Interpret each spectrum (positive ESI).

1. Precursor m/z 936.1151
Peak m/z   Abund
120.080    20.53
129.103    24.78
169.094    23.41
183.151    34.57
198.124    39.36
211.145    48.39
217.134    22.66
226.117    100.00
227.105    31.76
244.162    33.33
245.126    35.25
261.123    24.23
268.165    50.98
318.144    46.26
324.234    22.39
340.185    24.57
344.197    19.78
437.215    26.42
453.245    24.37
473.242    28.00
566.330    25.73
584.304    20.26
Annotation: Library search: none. Formula: undetermined. Small ions: 129.103 C6H13N2O+, 120.080 C8H10N+. Often a marker: 120.080 (phenylalanine immonium); isomers are possible. Eluted at 4.9 min.

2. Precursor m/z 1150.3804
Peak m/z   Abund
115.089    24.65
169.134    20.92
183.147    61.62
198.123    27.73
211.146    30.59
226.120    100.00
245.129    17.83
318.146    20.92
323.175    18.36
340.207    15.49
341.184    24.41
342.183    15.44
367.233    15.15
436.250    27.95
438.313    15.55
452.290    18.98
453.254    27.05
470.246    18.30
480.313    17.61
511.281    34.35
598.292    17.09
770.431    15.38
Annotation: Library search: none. Formula: undetermined. Small ions: 169.134 C9H17N2O+. Eluted at 5.0 min.

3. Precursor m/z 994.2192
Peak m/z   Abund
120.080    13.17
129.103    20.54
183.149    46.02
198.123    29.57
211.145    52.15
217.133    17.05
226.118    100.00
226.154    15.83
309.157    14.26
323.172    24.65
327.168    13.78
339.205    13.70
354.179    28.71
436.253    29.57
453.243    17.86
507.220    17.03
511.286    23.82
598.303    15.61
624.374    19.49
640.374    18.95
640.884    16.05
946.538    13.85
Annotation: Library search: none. Formula: undetermined. Small ions: 129.103 C6H13N2O+. Eluted at 5.0 min.

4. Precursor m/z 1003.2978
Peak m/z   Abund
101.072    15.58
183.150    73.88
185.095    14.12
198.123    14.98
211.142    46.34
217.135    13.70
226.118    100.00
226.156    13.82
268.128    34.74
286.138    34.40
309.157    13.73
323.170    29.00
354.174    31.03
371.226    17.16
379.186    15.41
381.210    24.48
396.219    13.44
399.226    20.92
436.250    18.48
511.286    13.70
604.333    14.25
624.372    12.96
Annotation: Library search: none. Formula: undetermined. Eluted at 5.2 min.

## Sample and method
Sample origin: Homo sapiens
Acquired on: maXis
Sample: extract: methanol-water (4:1); method: positive ESI, C18 RP-UPLC, maXis Impact, 5 uL injection; clinical group: healthy; material: breast milk
Repository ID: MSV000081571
